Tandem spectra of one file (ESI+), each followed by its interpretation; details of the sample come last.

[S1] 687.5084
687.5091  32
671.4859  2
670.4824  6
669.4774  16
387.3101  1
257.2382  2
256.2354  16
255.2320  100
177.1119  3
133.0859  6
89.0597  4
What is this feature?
Ion C35H73O12+, likely [M+H]+ of C35H72O12; structure open. Likely class: Organooxygen compounds. The selected precursor is its M+2 isotope peak. tR 412 s.

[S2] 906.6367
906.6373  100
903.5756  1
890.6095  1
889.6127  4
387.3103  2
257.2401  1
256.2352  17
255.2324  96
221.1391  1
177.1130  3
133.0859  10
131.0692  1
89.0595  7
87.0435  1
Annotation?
[M+NH4]+ of C44H88O17; probably CCCCCCCCCCCCCC(=O)OCCOCCOCCOCCOCCOCCOCCOCCOCCOCCOCCOCCOCCOCCOCCO or a near isomer. Likely class: Fatty Acyls. tR 406 s.
Assigned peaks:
- m/z 89.0595 C4H9O2+
- m/z 255.2324 C16H31O2+
- m/z 889.6127 C44H89O17+ (loss of NH3)
- m/z 906.6373 C44H92NO17+ (precursor)
Chance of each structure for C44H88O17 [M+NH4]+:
- CCCCCCCCCCCCCC(=O)OCCOCCOCCOCCOCCOCCOCCOCCOCCOCCOCCOCCOCCOCCOCCO: 0.78
- something else: 0.22

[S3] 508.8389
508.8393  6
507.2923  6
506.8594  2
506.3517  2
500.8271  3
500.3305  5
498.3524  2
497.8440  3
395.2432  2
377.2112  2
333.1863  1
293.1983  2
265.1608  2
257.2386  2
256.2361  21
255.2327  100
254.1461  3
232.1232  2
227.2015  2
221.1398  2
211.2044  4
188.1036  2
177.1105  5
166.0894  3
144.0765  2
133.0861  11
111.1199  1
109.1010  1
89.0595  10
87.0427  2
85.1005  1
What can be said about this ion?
Fragments with one fitting formula: 89.0595 C4H9O2+. No formula scored well. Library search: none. tR 404 s.

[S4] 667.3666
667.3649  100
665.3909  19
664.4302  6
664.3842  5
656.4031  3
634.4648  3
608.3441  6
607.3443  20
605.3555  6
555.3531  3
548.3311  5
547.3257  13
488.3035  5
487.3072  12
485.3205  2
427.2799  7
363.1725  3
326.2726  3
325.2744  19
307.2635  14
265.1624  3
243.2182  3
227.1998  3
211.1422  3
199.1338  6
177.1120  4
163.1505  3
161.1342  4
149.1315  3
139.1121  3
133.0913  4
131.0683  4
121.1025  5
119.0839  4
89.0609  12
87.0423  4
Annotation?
Precursor loses C2H4O2 to 607.3443. Fragments with one fitting formula: 149.1315 C11H17+, 139.1121 C9H15O+. No formula scored well. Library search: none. tR 403 s.

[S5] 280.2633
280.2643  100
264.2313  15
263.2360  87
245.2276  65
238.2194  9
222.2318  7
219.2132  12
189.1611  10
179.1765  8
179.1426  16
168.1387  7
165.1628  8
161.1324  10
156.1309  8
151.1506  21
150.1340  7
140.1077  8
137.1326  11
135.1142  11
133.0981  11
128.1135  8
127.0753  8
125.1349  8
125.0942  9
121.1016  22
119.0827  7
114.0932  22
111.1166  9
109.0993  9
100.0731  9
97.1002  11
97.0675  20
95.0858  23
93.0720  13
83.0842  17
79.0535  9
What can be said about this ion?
Tentatively the lipid FA 18:2 amide (C18H33NO, [M+H]+). tR 404 s.

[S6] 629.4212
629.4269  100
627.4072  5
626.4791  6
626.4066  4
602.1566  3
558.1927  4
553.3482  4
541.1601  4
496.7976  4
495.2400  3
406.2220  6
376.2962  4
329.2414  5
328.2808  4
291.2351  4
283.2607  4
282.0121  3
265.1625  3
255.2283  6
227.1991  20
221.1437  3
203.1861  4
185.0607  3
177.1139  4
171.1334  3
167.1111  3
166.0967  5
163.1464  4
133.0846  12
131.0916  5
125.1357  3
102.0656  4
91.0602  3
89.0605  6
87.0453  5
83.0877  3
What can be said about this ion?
Best ion formula, uncertain: C34H61O10+. This scan alone may not settle the call. tR 403 s.

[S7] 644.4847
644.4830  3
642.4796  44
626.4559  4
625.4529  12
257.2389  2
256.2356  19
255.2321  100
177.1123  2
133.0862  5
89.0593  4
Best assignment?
Best ion formula, uncertain: C34H71KNO7+. This ion alone may not settle the call. tR 413 s.
Assigned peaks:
- m/z 255.2321 C16H31O2+

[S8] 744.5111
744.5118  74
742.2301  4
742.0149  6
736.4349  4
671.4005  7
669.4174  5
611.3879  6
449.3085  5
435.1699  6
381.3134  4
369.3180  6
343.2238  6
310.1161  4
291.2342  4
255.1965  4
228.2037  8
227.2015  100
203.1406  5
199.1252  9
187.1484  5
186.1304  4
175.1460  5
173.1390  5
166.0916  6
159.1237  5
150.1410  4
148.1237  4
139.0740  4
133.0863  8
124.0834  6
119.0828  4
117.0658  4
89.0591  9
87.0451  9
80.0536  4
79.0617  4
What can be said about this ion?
Best ion formula, uncertain: C36H74NO14+. tR 402 s.
Assigned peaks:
- m/z 89.0591 C4H9O2+
- m/z 187.1484 C14H19+
- m/z 227.2015 C14H27O2+
- m/z 255.1965 C15H27O3+
- m/z 381.3134 C27H41O+
- m/z 435.1699 C15H31O14+
- m/z 449.3085 C23H45O8+
- m/z 744.5118 C36H74NO14+ (precursor)

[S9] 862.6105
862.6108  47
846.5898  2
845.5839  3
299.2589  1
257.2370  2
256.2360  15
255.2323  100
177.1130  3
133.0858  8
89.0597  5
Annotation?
[M+NH4]+ of C42H84O16; probably CCCCCCCCCCCCCC(=O)OCCOCCOCCOCCOCCOCCOCCOCCOCCOCCOCCOCCOCCOCCO or a near isomer. Likely class: Fatty Acyls. tR 406 s.
Assigned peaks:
- m/z 89.0597 C4H9O2+
- m/z 255.2323 C16H31O2+
- m/z 862.6108 C42H88NO16+ (precursor)
Chance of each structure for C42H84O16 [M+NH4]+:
- CCCCCCCCCCCCCC(=O)OCCOCCOCCOCCOCCOCCOCCOCCOCCOCCOCCOCCOCCOCCO: 0.78
- something else: 0.22

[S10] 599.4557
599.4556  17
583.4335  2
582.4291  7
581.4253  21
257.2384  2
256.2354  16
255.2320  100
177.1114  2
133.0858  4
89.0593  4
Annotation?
Best ion formula, uncertain: C31H65O10+. The selected precursor is its M+2 isotope peak. tR 413 s.

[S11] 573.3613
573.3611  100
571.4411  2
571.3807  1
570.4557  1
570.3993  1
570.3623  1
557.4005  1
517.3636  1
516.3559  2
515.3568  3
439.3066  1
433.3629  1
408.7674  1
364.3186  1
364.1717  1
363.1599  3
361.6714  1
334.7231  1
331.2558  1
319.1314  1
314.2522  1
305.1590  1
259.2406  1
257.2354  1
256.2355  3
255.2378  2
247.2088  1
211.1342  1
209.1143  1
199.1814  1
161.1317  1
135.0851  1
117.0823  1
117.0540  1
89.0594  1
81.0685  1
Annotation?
Ion formula C28H54NaO10+; adduct and structure open. This scan alone may not settle the call. tR 414 s.

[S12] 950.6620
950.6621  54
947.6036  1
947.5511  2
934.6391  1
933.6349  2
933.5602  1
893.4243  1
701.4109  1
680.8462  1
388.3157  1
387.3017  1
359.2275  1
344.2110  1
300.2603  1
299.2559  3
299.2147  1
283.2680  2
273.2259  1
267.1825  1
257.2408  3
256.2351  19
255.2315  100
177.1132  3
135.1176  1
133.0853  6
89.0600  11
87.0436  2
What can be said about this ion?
[M+NH4]+ of C46H92O18; probably CCCCCCCCCCCCCC(=O)OCCOCCOCCOCCOCCOCCOCCOCCOCCOCCOCCOCCOCCOCCOCCOCCO or a near isomer. Likely class: Fatty Acyls. tR 405 s.
Assigned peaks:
- m/z 89.0600 C4H9O2+
- m/z 255.2315 C16H31O2+
- m/z 950.6621 C46H96NO18+ (precursor)
Chance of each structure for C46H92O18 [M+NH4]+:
- CCCCCCCCCCCCCC(=O)OCCOCCOCCOCCOCCOCCOCCOCCOCCOCCOCCOCCOCCOCCOCCOCCO: 0.73
- something else: 0.27

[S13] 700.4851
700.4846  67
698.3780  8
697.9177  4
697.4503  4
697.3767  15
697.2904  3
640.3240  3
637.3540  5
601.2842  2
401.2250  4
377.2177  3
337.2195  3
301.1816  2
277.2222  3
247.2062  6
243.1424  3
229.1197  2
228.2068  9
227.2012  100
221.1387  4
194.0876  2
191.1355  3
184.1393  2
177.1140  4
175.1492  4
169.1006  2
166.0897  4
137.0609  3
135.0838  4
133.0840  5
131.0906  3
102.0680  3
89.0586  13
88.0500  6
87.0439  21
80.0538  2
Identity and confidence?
[M+NH4]+ of C34H66O13; probably CCCCCCCCCCCC(=O)OCCOCCOCCOCCOCCOCCOCCOCCOCCOCCOC(C)=O or a near isomer. Likely class: Fatty Acyls. tR 403 s.
Assigned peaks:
- m/z 87.0439 C4H7O2+
- m/z 89.0586 C4H9O2+
- m/z 227.2012 C14H27O2+
- m/z 247.2062 C17H27O+
- m/z 700.4846 C34H70NO13+ (precursor)
Chance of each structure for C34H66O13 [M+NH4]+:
- CCCCCCCCCCCC(=O)OCCOCCOCCOCCOCCOCCOCCOCCOCCOCCOC(C)=O: 0.75
- something else: 0.25

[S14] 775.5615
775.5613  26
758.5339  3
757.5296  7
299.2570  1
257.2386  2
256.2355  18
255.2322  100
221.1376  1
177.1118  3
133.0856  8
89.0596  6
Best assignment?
Best ion formula, uncertain: C39H81O14+. The selected precursor is its M+2 isotope peak. tR 409 s.

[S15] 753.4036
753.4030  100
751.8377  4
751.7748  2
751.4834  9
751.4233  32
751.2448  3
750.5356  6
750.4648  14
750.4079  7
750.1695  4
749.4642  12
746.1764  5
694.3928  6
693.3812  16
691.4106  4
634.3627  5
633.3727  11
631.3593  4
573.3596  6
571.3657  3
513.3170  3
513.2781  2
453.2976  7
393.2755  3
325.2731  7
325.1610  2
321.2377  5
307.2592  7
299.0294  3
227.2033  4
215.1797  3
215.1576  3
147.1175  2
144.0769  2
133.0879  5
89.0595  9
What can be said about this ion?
Precursor loses C2H4O2 to 693.3812. Fragments with one fitting formula: 147.1175 C11H15+, 89.0595 C4H9O2+. Often a marker: 89.0595 (polyethylene glycol unit); isomers are possible. No formula scored well. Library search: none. tR 403 s.

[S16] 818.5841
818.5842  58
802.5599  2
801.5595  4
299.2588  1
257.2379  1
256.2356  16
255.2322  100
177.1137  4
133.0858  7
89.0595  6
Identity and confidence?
[M+NH4]+ of C40H80O15; probably CCCCCCCCCCCCCC(=O)OCCOCCOCCOCCOCCOCCOCCOCCOCCOCCOCCOCCOCCO or a near isomer. Likely class: Fatty Acyls. tR 410 s.
Assigned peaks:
- m/z 89.0595 C4H9O2+
- m/z 255.2322 C16H31O2+
- m/z 801.5595 C40H81O15+ (loss of NH3)
- m/z 818.5842 C40H84NO15+ (precursor)
Chance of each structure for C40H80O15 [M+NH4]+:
- CCCCCCCCCCCCCC(=O)OCCOCCOCCOCCOCCOCCOCCOCCOCCOCCOCCOCCOCCO: 0.78
- something else: 0.22

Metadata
Organism: Homo sapiens
Mass spectrometer: maXis impact HD
Study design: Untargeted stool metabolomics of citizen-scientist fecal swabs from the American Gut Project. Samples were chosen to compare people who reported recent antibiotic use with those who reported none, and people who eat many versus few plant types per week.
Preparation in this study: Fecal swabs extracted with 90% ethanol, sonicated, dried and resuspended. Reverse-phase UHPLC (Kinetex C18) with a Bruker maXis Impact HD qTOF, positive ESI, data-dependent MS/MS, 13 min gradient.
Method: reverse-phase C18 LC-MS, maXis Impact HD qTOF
Material: stool (fecal swab)
Extract: 90% ethanol-water
Project: American Gut Phase 1 - Metabolomics
